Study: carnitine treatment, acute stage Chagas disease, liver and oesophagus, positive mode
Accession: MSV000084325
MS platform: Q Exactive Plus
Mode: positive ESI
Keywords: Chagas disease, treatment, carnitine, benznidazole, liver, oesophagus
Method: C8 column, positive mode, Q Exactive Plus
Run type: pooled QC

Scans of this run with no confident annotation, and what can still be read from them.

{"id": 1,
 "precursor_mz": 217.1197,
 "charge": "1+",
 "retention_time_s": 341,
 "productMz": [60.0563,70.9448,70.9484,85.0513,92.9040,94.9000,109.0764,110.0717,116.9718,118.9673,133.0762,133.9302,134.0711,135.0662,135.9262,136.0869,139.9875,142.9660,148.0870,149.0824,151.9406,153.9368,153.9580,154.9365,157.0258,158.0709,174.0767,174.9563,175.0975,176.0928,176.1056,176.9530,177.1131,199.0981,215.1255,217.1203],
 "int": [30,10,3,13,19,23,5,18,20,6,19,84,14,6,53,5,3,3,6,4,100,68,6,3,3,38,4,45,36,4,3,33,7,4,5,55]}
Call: Tentative composition C10H13N6+. This spectrum alone may not be enough to confirm it. Some main peaks are unassigned, so the spectrum may be mixed.

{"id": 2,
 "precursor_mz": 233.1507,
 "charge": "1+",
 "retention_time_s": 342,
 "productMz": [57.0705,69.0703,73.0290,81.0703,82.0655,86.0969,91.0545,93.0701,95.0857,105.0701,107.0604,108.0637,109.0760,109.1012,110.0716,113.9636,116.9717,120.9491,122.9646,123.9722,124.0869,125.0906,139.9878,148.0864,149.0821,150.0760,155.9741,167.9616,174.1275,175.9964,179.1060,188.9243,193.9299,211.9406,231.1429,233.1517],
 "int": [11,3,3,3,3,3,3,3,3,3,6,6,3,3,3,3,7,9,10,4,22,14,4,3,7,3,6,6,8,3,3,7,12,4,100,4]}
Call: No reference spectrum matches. Formula: undetermined. Fragments with one fitting formula: 174.1275 C12H16N+, 149.0821 C7H9N4+, 124.0869 C6H10N3+, 57.0705 C4H9+.

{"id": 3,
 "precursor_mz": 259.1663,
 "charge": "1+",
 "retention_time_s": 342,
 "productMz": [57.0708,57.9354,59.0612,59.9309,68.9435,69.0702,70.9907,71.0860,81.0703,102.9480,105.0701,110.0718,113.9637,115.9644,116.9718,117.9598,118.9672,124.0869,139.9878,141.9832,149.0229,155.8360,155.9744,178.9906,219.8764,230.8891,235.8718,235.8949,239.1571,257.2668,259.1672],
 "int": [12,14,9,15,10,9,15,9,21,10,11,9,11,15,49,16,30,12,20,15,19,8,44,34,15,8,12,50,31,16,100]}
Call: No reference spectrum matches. Formula: undetermined. Fragments with one fitting formula: 124.0869 C6H10N3+, 105.0701 C8H9+, 81.0703 C6H9+, 71.0860 C5H11+, 69.0702 C5H9+.

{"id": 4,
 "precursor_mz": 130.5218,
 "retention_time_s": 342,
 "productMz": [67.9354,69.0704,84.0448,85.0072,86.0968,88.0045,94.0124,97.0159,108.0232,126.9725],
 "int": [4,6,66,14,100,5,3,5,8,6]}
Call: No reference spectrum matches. Formula: undetermined.

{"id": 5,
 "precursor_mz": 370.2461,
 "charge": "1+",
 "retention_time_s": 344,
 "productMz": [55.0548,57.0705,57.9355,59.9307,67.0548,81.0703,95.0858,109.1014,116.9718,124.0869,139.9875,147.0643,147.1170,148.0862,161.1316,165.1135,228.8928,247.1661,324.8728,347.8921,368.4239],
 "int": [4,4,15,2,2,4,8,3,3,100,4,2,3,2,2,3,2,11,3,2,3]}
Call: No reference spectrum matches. Formula: undetermined. Fragments with one fitting formula: 124.0869 C6H10N3+, 95.0858 C7H11+.

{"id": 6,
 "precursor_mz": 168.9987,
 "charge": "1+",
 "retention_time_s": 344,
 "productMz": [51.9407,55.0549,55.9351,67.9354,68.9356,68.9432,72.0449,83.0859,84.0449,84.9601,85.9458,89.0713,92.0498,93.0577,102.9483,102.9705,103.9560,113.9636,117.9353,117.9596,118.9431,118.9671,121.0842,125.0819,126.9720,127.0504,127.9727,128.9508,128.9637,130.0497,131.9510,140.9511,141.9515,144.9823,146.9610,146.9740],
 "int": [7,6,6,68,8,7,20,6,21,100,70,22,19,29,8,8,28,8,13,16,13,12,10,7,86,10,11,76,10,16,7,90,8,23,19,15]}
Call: Likely inorganic or metal-containing ion. Confidence 0.80.

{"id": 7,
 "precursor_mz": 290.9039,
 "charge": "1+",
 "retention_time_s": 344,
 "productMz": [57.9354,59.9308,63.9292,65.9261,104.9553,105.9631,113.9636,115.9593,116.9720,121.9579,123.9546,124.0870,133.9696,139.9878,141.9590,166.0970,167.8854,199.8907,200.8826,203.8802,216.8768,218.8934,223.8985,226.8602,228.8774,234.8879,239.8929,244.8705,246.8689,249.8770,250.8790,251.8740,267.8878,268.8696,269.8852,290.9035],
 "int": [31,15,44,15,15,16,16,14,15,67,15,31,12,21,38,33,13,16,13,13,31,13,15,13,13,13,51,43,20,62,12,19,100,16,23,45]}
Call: Likely inorganic or metal-containing ion. Confidence 0.65.

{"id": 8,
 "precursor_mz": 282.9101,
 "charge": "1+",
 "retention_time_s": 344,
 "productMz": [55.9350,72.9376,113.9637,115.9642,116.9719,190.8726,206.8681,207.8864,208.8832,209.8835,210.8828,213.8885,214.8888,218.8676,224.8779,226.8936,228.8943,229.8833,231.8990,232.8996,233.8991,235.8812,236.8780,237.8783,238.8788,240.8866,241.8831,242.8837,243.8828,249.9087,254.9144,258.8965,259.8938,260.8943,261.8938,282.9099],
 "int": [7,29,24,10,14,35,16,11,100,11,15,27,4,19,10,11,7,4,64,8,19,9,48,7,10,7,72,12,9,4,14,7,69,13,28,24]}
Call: Likely inorganic or metal-containing ion. Confidence 0.80.

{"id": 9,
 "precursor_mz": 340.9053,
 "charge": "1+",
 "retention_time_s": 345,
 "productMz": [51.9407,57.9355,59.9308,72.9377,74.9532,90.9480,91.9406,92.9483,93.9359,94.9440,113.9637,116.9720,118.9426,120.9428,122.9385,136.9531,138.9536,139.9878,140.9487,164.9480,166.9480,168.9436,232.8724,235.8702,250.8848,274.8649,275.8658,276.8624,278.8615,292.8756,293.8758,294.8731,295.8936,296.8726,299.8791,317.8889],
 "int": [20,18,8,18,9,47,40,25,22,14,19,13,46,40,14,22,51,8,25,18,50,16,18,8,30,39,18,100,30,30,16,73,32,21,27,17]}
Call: Likely inorganic or metal-containing ion. Confidence 0.80.

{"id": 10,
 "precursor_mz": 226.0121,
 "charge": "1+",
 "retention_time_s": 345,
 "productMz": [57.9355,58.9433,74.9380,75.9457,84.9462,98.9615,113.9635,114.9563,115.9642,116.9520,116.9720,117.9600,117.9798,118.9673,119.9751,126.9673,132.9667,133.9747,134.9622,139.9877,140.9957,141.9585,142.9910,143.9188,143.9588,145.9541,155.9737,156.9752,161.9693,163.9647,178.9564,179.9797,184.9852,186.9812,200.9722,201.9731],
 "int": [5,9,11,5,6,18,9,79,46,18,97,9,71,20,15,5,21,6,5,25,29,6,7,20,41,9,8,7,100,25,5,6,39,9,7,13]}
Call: Likely inorganic or metal-containing ion. Confidence 0.80.

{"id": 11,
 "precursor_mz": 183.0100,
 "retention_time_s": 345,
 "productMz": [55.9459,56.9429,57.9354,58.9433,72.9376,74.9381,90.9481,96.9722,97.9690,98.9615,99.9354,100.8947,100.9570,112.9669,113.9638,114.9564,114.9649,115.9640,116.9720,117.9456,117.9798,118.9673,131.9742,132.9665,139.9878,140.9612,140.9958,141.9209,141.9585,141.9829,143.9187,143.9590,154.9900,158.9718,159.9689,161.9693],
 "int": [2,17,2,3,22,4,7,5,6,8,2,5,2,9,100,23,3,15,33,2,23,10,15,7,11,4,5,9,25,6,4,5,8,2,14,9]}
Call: Likely inorganic or metal-containing ion. Confidence 0.80.

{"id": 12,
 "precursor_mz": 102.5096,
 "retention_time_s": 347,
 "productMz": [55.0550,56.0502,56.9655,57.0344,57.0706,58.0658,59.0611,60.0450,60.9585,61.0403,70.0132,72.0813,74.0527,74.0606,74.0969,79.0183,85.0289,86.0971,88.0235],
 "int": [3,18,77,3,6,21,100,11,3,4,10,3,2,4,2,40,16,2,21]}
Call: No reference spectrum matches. Formula: undetermined.

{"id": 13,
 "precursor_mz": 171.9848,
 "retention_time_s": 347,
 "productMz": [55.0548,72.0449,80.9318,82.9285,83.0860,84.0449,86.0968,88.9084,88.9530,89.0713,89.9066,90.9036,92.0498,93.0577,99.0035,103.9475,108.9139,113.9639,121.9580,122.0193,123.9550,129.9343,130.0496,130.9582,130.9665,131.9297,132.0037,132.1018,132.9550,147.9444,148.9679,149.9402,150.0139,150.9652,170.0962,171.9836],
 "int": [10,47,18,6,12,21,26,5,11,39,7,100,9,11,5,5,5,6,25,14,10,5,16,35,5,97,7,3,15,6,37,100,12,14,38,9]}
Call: Likely inorganic or metal-containing ion. Confidence 0.80.

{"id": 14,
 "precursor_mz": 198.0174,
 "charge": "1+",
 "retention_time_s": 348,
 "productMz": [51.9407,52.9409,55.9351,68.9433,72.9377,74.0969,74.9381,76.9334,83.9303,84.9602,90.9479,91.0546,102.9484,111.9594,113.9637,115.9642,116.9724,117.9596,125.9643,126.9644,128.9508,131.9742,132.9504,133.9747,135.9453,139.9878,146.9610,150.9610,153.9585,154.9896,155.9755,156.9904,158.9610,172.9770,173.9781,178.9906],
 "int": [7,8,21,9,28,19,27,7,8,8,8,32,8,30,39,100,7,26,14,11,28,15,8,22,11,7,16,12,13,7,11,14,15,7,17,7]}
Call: Likely inorganic or metal-containing ion. Confidence 0.80.

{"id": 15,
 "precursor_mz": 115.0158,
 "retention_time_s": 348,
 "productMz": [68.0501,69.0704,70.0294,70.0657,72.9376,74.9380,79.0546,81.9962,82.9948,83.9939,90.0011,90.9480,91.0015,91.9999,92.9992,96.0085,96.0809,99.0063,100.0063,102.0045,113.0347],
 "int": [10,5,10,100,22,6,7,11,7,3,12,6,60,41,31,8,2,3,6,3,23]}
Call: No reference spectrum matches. Formula: undetermined.

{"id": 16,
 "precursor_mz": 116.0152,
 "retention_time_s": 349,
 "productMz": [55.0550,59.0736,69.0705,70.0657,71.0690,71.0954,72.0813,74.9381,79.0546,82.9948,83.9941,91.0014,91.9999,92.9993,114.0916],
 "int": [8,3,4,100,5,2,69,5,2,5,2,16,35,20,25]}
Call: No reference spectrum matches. Formula: undetermined.
